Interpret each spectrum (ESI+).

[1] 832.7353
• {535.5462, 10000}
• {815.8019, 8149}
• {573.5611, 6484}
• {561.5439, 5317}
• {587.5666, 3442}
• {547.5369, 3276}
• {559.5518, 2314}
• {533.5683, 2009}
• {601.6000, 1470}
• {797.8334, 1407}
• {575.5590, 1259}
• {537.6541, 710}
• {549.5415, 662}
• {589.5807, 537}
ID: Ion formula probably C52H98NO6+. Eluted at 27.0 min.

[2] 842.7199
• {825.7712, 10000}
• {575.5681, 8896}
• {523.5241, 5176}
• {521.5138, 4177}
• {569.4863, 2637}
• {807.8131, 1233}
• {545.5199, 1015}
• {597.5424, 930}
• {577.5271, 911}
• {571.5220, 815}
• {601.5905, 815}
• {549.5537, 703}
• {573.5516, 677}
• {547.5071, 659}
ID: Ion formula probably C53H96NO6+. Eluted at 26.7 min.

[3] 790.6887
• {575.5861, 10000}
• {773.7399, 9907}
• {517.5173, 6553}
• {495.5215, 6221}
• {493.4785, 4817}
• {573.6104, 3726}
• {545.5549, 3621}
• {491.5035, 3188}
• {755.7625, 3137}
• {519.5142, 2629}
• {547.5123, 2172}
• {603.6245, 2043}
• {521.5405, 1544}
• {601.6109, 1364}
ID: Ion formula probably C49H92NO6+. This scan alone may not settle the call. Eluted at 26.3 min.

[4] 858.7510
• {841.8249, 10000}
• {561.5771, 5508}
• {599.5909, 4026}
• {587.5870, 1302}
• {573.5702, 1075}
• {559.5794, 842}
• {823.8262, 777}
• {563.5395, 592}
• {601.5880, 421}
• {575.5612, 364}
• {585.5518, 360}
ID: Ion formula probably C54H100NO6+. This scan alone may not settle the call. Much of the strong signal is not assigned to this ion. Eluted at 27.1 min.

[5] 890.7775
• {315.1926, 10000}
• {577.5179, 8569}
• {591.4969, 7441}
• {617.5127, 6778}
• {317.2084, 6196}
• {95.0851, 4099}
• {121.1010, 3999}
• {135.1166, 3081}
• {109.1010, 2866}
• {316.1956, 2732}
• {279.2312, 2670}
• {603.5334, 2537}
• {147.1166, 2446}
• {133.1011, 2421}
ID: Ion formula C55H104NO7+; adduct and structure open. Class: Glycerolipids. Eluted at 25.9 min.
Peaks: 95.0851 = C7H11+; 109.1010 = C8H13+; 121.1010 = C9H13+; 133.1011 = C10H13+; 135.1166 = C10H15+; 147.1166 = C11H15+; 279.2312 = C18H31O2+; 577.5179 = C37H69O4+; 591.4969 = C37H67O5+; 603.5334 = C39H71O4+; 617.5127 = C39H69O5+

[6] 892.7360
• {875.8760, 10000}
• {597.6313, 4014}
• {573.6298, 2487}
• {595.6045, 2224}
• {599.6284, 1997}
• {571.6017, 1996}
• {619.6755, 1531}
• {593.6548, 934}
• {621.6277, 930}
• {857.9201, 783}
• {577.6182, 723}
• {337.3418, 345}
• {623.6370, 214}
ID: Ion formula probably C57H98NO6+. Eluted at 26.2 min.
Peaks: 573.6298 = C41H81+; 595.6045 = C42H77N+•; 597.6313 = C43H81+; 619.6755 = C43H87O+

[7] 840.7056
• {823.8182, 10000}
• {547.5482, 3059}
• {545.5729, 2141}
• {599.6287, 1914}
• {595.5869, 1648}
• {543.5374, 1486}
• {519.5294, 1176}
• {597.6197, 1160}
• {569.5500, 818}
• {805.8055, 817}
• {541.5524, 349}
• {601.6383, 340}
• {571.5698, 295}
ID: Ion formula probably C53H94NO6+. Eluted at 26.0 min.

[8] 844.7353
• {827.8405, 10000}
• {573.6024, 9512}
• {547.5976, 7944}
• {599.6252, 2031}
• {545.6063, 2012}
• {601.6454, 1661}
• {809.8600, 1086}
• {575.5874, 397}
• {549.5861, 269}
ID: Ion formula probably C53H98NO6+. This scan alone may not settle the call. Eluted at 26.8 min.

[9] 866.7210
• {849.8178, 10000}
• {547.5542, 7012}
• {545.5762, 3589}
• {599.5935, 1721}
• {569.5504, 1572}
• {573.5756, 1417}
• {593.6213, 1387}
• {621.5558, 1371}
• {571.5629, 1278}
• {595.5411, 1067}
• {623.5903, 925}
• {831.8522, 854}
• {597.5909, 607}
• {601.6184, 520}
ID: Ion formula probably C55H96NO6+. Eluted at 26.2 min.

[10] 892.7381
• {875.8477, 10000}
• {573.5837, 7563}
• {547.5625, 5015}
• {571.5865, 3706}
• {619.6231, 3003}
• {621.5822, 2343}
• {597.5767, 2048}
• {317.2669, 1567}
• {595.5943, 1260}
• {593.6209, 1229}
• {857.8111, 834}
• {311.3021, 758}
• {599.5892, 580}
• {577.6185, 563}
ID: Ion formula probably C57H98NO6+. This scan alone may not settle the call. Eluted at 26.4 min.

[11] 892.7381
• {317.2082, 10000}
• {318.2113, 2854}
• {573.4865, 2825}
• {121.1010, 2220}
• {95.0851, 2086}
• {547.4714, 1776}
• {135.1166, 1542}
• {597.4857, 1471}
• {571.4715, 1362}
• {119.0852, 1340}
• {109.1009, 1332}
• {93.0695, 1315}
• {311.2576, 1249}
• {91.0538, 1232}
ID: Ion formula C57H98NO6+; adduct and structure open. Class: Glycerolipids. Eluted at 26.4 min.
Peaks: 91.0538 = C7H7+; 93.0695 = C7H9+; 95.0851 = C7H11+; 109.1009 = C8H13+; 119.0852 = C9H11+; 121.1010 = C9H13+; 135.1166 = C10H15+; 311.2576 = C19H35O3+; 547.4714 = C35H63O4+; 571.4715 = C37H63O4+; 573.4865 = C37H65O4+; 597.4857 = C39H65O4+

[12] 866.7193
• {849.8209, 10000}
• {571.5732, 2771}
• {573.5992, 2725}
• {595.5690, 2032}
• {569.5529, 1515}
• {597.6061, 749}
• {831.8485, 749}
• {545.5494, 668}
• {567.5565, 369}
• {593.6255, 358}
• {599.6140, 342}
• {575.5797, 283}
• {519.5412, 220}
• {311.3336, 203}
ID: Ion formula probably C55H96NO6+. Much of the strong signal is not assigned to this ion. Eluted at 26.1 min.

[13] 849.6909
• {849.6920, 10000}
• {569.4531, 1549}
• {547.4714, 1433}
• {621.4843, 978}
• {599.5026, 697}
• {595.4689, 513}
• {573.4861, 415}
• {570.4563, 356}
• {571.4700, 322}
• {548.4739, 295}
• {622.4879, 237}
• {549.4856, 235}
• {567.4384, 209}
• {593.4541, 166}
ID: Ion formula probably C53H94NaO6+. Eluted at 26.8 min.
Peaks: 547.4714 = C35H63O4+; 593.4541 = C37H62NaO4+; 599.5026 = C39H67O4+; 621.4843 = C39H66NaO4+; 849.6920 = precursor

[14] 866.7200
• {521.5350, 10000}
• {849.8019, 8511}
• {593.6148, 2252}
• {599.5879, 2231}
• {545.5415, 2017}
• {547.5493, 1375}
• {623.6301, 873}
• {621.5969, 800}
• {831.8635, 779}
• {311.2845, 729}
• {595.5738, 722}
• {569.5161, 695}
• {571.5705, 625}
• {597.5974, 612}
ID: Ion formula probably C55H96NO6+. Eluted at 26.4 min.

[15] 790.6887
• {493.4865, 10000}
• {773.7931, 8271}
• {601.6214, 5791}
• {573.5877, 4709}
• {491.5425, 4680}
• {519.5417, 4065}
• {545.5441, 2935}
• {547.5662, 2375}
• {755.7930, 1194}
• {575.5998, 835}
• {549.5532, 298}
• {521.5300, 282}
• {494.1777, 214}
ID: Ion formula C49H92NO6+; adduct and structure open. This scan alone may not settle the call. Eluted at 26.1 min.

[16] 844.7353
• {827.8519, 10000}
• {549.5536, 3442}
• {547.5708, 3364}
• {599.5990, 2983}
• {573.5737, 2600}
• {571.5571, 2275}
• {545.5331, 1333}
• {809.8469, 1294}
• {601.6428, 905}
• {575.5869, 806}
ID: Ion formula probably C53H98NO6+. Much of the strong signal is not assigned to this ion. Eluted at 26.9 min.

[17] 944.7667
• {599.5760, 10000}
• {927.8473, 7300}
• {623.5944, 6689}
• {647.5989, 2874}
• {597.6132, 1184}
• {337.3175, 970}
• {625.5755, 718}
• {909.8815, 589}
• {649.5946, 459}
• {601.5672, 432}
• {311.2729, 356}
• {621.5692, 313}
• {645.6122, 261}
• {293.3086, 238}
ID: Ion formula probably C61H102NO6+. This scan alone may not settle the call. Eluted at 26.6 min.
Peaks: 599.5760 = C41H75O2+; 601.5672 = C44H73+; 623.5944 = C40H79O4+; 625.5755 = C39H77O5+

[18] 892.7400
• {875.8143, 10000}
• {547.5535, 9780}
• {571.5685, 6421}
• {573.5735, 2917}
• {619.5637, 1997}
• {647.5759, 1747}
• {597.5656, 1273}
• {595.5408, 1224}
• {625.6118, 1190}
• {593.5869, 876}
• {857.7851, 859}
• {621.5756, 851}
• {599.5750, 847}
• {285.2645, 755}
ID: Ion formula probably C57H98NO6+. This scan alone may not settle the call. Eluted at 26.5 min.

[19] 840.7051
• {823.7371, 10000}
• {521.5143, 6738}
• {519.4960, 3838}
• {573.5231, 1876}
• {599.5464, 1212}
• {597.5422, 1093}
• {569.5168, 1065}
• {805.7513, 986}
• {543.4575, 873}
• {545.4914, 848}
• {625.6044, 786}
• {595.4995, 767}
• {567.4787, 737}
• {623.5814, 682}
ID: Ion formula probably C53H94NO6+. This scan alone may not settle the call. Eluted at 26.2 min.

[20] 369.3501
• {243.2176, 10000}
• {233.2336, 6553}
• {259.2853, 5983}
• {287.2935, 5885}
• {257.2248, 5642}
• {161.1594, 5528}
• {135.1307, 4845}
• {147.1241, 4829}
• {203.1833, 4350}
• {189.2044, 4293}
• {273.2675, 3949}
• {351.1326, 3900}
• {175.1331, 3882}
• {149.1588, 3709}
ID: Ion formula C27H45+; adduct and structure open. This scan alone may not settle the call. Much of the strong signal is not assigned to this ion. Eluted at 26.1 min.

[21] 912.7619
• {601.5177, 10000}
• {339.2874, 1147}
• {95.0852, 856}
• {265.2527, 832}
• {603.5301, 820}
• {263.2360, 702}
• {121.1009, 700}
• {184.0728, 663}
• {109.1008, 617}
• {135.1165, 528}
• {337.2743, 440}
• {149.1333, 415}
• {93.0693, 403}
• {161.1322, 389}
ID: Ion formula probably C57H102NO7+. Eluted at 26.4 min.
Peaks: 93.0693 = C7H9+; 95.0852 = C7H11+; 109.1008 = C8H13+; 121.1009 = C9H13+; 135.1165 = C10H15+; 263.2360 = C18H31O+; 265.2527 = C18H33O+; 337.2743 = C21H37O3+; 339.2874 = C21H39O3+; 601.5177 = C39H69O4+

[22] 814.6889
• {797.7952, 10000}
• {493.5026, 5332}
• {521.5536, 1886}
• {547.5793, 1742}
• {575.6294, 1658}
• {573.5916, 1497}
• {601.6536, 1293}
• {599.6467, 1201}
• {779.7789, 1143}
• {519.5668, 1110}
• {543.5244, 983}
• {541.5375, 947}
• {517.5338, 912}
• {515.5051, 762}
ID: Ion formula probably C51H92NO6+. Eluted at 26.0 min.

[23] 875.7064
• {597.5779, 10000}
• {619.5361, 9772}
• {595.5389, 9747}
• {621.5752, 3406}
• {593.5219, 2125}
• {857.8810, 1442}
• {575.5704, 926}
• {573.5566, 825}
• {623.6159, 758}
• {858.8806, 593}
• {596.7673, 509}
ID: Likely formula C55H96O6 ([M+Na]+, ion C55H96NaO6+). Class: Glycerolipids. This scan alone may not settle the call. Eluted at 27.0 min.
Peaks: 575.5704 = C37H76NaO2+; 595.5389 = C39H72NaO2+; 597.5779 = C38H77O4+; 621.5752 = C38H78NaO4+

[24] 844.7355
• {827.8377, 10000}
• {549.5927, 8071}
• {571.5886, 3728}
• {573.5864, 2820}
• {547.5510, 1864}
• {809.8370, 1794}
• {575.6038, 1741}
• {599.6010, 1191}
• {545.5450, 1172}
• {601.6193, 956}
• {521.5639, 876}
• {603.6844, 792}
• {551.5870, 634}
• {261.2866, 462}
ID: Ion formula probably C53H98NO6+. Eluted at 27.0 min.

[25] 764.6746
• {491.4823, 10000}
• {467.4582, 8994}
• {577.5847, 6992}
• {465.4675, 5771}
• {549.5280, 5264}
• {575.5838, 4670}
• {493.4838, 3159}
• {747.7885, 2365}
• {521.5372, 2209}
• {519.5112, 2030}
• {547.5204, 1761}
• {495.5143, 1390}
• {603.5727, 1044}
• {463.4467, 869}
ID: Ion formula C47H90NO6+; adduct and structure open. This scan alone may not settle the call. Eluted at 26.2 min.

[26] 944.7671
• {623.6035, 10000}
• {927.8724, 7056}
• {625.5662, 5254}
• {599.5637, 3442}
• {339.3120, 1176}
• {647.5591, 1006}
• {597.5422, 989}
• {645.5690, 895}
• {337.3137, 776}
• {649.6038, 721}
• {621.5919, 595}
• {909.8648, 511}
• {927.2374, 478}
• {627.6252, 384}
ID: Ion formula probably C61H102NO6+. Eluted at 26.7 min.

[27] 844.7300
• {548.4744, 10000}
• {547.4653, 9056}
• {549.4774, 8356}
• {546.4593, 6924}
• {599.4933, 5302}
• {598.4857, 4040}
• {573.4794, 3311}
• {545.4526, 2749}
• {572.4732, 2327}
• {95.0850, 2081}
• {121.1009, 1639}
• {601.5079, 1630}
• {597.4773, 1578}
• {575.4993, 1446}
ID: Ion formula probably C53H96NO6+. What was isolated is the M+2 isotope of that ion. Eluted at 26.4 min.

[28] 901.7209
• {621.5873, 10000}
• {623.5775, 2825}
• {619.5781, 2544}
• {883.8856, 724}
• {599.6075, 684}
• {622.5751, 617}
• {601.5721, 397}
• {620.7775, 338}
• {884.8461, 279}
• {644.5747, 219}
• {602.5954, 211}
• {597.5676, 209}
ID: Ion formula C57H98NaO6+; adduct and structure open. This ion alone may not settle the call. Eluted at 26.9 min.

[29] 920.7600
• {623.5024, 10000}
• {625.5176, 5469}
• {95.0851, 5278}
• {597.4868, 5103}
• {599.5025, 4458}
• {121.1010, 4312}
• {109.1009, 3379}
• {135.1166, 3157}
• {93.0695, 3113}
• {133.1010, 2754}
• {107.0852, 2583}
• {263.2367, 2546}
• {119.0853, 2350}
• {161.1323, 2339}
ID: Ion formula probably C59H102NO6+. Eluted at 26.6 min.
Peaks: 93.0695 = C7H9+; 95.0851 = C7H11+; 107.0852 = C8H11+; 109.1009 = C8H13+; 119.0853 = C9H11+; 121.1010 = C9H13+; 133.1010 = C10H13+; 135.1166 = C10H15+; 161.1323 = C12H17+; 263.2367 = C18H31O+; 597.4868 = C39H65O4+; 599.5025 = C39H67O4+; 623.5024 = C41H67O4+; 625.5176 = C41H69O4+

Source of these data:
MS platform: LTQ Velos ETD
Preparation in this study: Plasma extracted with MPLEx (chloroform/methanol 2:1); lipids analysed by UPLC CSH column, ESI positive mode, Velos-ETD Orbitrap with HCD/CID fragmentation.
Run type: pooled QC
Method: LC-MS/MS lipidomics, positive mode
Study: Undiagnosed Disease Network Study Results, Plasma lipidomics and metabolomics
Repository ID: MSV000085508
